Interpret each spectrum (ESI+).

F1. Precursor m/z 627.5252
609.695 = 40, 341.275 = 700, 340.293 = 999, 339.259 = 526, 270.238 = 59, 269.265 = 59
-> Best ion formula, uncertain: C41H69O4+. The selected precursor is its M+2 isotope peak. Elutes at 45.4 min.

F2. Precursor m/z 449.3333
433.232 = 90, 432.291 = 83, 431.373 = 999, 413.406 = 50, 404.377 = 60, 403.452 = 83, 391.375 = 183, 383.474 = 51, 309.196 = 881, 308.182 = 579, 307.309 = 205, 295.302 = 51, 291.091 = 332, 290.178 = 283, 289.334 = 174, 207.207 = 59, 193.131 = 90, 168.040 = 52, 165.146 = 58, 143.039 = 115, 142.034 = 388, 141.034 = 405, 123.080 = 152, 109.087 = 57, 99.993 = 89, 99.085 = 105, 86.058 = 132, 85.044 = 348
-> By mass alone: 168.040 C6H6N3O3+, 123.080 C8H11O+. Formula: undetermined. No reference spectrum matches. Elutes at 45.4 min.

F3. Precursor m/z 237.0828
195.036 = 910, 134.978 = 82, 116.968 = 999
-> Likely calcium adduct ion: CaC8H21O3S+. Elutes at 46.9 min.

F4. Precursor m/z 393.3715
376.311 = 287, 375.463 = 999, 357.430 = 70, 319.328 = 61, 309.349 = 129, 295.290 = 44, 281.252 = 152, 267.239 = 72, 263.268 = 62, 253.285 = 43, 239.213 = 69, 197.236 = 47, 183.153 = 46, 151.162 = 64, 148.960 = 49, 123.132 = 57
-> Best ion formula, uncertain: C26H49O2+. A better scan would help confirm this. Some main peaks are unassigned, so the spectrum may be mixed. Elutes at 46.9 min.

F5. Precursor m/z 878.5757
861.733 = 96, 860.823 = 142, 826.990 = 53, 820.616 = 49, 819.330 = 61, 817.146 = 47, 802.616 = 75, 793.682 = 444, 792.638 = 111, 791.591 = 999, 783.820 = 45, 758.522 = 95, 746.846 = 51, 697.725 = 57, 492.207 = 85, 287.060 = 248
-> Best ion formula, uncertain: C45H85NO13P+. This ion alone may not settle the call. Elutes at 47.1 min.

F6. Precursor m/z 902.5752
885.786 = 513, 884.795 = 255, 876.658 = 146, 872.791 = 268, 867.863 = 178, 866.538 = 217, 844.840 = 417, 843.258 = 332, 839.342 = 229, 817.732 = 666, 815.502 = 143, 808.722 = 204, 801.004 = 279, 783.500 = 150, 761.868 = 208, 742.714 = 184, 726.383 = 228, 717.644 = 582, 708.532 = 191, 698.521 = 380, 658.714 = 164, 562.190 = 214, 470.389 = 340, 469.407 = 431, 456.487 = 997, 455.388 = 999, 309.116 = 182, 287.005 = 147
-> Ion formula C47H85NO13P+; adduct and structure open. This ion alone may not settle the call. Elutes at 47.4 min.

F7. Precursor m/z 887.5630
641.860 = 64, 627.533 = 999 <C41H71O4+>, 571.506 = 138 <C38H67O3+>, 553.498 = 109 <C38H65O2+>, 445.726 = 58, 441.325 = 70, 350.937 = 55, 345.280 = 151 <C23H37O2+>, 219.031 = 60, 193.033 = 83, 184.075 = 93, 175.850 = 67, 162.911 = 60, 155.958 = 60, 114.065 = 53
-> Ion C47H84O13P+, likely [M+H]+ of C47H83O13P; structure open. Class: Glycerophospholipids. Elutes at 47.7 min.

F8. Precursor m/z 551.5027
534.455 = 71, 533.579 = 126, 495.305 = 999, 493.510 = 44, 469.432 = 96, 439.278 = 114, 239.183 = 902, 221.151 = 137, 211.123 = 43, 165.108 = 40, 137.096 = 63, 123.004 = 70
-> Ion formula C35H67O4+; adduct and structure open. A better scan would help confirm this. Some main peaks are unassigned, so the spectrum may be mixed. Elutes at 47.9 min.

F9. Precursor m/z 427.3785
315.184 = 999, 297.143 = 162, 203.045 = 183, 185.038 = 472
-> Ion formula C26H51O4+; adduct and structure open. A better scan would help confirm this. Some main peaks are unassigned, so the spectrum may be mixed. Elutes at 48.5 min.

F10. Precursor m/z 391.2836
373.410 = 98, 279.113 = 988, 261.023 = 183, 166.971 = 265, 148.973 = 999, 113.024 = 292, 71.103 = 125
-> Best ion formula, uncertain: C24H39O4+. A better scan would help confirm this. Some main peaks are unassigned, so the spectrum may be mixed. Elutes at 50.2 min.

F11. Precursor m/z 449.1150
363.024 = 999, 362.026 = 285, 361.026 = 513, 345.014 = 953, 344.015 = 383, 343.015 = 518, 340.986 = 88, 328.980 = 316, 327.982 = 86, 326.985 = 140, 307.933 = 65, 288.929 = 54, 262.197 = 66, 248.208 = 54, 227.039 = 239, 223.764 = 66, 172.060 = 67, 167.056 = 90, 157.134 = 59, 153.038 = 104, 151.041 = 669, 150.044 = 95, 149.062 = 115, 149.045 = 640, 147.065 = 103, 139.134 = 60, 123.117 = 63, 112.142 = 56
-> By mass alone: 157.134 C8H17N2O+, 149.045 C5H9O5+. Formula: undetermined. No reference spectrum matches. Elutes at 51.0 min.

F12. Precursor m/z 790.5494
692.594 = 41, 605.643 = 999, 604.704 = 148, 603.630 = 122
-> Best ion formula, uncertain: C42H79NO10P+. The selected precursor is its M+2 isotope peak. Elutes at 51.1 min.

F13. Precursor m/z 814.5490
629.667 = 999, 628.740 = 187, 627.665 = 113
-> Best ion formula, uncertain: C44H79NO10P+. The selected precursor is its M+2 isotope peak. Elutes at 51.3 min.

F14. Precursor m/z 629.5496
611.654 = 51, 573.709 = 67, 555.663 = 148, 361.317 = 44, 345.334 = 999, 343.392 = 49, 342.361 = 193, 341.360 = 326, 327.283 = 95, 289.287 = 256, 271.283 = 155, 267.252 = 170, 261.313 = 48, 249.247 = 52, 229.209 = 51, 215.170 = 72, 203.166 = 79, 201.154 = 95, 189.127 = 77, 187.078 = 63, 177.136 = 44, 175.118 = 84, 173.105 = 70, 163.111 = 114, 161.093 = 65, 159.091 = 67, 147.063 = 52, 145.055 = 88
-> Best ion formula, uncertain: C41H73O4+. Elutes at 51.4 min.

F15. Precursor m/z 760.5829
717.581 = 99 <C41H82O7P+>, 619.511 = 106, 575.560 = 108, 183.964 = 999 <C2H3NO7P+>
-> Probably PC 34:1, C42H82NO8P, as [M+H]+. Elutes at 52.3 min.

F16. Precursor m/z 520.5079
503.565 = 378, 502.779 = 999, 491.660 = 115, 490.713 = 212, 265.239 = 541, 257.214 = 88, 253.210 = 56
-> Ion formula C34H66NO2+; adduct and structure open. A better scan would help confirm this. Some main peaks are unassigned, so the spectrum may be mixed. Elutes at 56.3 min.

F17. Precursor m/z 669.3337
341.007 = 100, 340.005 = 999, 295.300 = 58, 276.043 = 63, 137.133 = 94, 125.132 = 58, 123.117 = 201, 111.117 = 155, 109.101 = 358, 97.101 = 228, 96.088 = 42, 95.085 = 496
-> By mass alone: 137.133 C10H17+, 125.132 C9H17+, 123.117 C9H15+, 111.117 C8H15+, 109.101 C8H13+, 97.101 C7H13+, 95.085 C7H11+. Formula: undetermined. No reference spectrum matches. Elutes at 56.9 min.

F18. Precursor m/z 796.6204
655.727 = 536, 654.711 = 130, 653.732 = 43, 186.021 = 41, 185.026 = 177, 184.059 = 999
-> Best ion formula, uncertain: C46H87NO7P+. Elutes at 57.9 min.

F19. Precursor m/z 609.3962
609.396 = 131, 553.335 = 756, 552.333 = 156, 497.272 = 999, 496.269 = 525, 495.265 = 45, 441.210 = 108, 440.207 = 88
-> Best ion formula, uncertain: C38H56O4P+. The selected precursor is its M+2 isotope peak. Elutes at 59.4 min.

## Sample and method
Organism or sample type: Homo sapiens
Instrument: LTQ Orbitrap Velos
Study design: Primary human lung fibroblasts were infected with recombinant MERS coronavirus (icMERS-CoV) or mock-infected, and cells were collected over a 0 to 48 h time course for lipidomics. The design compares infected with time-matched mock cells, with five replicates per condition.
Time: 24 h
Method: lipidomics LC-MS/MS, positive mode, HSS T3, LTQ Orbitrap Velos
Treatment: icMERS-CoV infection
Material: primary lung fibroblasts
Study: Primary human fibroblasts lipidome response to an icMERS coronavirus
